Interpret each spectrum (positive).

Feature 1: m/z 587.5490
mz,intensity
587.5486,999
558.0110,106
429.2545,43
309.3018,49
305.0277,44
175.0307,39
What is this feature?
The ion is C36H72N2NaO2+. This ion alone may not settle the call. Retention time: 406 s.

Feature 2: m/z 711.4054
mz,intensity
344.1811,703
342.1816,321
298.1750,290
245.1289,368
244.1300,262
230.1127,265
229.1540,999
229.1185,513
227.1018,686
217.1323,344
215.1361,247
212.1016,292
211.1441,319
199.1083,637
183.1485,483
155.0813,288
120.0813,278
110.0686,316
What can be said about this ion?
By mass alone: 120.0813 C8H10N+. Often a marker: 120.0813 (phenylalanine immonium); isomers are possible. No confident formula. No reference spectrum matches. Retention time: 327 s.

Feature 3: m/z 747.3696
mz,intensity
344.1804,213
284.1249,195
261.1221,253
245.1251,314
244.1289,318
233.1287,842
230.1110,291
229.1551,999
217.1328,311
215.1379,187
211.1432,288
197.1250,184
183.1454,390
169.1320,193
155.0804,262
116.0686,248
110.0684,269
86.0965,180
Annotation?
C39H51N6O9+; most likely C39H50N6O9 as [M+H]+. No structure assigned. A better scan would help confirm this. Retention time: 322 s.
Assigned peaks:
344.1804 C15H26N3O6+
261.1221 C14H17N2O3+
244.1289 C10H18N3O4+
233.1287 C13H17N2O2+
229.1551 C11H21N2O3+
217.1328 C13H17N2O+
215.1379 C10H19N2O3+
211.1432 C11H19N2O2+
197.1250 C5H17N4O4+
169.1320 C9H17N2O+
155.0804 C7H11N2O2+
86.0965 C5H12N+

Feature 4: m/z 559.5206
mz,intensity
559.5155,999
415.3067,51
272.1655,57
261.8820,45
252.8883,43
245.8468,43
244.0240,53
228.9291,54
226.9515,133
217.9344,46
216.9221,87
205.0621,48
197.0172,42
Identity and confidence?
Ion formula probably C34H68N2NaO2+. This ion alone may not settle the call. Retention time: 422 s.

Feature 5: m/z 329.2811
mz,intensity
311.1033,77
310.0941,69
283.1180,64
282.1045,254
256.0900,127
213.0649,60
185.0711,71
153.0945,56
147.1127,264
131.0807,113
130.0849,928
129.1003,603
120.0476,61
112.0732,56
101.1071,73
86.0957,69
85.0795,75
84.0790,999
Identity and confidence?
C18H37N2O3+; most likely C18H36N2O3 as [M+H]+. No structure assigned. Retention time: 358 s.
Ranked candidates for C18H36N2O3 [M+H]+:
0.21 Lauroyl Lysine, CCCCCCCCCCCC(=O)NCCCCC(N)C(=O)O
0.09 Lys-C12:0, CCCCCCCCCCCC(=O)NC(CCCCN)C(=O)O
0.70 something else
Assigned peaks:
147.1127 C6H15N2O2+
131.0807 C5H11N2O2+
130.0849 C6H12NO2+
129.1003 C6H13N2O+
101.1071 C5H13N2+
86.0957 C5H12N+
84.0790 C5H10N+

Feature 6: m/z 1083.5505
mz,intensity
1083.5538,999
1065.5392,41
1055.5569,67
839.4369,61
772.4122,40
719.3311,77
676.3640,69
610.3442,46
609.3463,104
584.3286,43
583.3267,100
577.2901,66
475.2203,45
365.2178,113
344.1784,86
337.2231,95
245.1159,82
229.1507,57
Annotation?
Neutral losses: H2O to 1065.5392, CO to 1055.5569. No confident formula. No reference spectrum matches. Retention time: 354 s.

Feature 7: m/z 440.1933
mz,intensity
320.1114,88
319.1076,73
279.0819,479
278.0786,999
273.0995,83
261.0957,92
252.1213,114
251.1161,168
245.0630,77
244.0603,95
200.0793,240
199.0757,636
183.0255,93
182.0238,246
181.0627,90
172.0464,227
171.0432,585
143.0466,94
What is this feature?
C22H26N5O5+; most likely C22H25N5O5 as [M+H]+. No structure assigned. A better scan would help confirm this. Retention time: 362 s.
Ranked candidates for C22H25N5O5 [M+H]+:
0.13 CC(C)CC(NC(=O)c1cc2c(cn1)[nH]c1ccccc12)C(=O)NC(CC(N)=O)C(=O)O (in silico)
0.87 something else
Assigned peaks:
320.1114 C17H14N5O2+
319.1076 C19H15N2O3+
278.0786 C17H12NO3+
261.0957 C12H13N4O3+
251.1161 C16H15N2O+
244.0603 C13H10NO4+
199.0757 C13H11O2+
171.0432 C11H7O2+

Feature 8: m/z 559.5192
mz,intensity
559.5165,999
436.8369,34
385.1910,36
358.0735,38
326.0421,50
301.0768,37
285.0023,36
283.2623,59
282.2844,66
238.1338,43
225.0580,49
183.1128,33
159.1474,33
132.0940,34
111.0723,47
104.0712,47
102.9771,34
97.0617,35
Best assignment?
Ion formula probably C34H68N2NaO2+. This ion alone may not settle the call. Retention time: 402 s.

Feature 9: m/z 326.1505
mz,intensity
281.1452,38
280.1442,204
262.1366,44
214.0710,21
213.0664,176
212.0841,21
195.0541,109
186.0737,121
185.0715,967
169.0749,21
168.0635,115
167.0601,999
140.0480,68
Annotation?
[M+H]+ of C18H19N3O3; a weak lead is CC(C)CC(NC(=O)c1cc2c(cn1)[nH]c1ccccc12)C(=O)O or something close to it. Retention time: 371 s.
Ranked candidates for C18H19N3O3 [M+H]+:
0.51 CC(C)CC(NC(=O)c1cc2c(cn1)[nH]c1ccccc12)C(=O)O
0.07 CCC(C)C(NC(=O)c1cc2c(cn1)[nH]c1ccccc12)C(=O)O
0.42 something else
Assigned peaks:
280.1442 C17H18N3O+ loss of CH2O2
213.0664 C12H9N2O2+
195.0541 C12H7N2O+
185.0715 C11H9N2O+
167.0601 C11H7N2+
140.0480 C10H6N+

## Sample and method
Species: Staphylococcus aureus
Mass spectrometer: impact
Study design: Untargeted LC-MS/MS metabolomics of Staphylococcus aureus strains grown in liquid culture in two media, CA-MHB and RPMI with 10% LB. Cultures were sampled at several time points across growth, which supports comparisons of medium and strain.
Sample metadata: strain: D592; method: positive polarity, MS2; time: 1.50 h; medium: CA-MHB
Study: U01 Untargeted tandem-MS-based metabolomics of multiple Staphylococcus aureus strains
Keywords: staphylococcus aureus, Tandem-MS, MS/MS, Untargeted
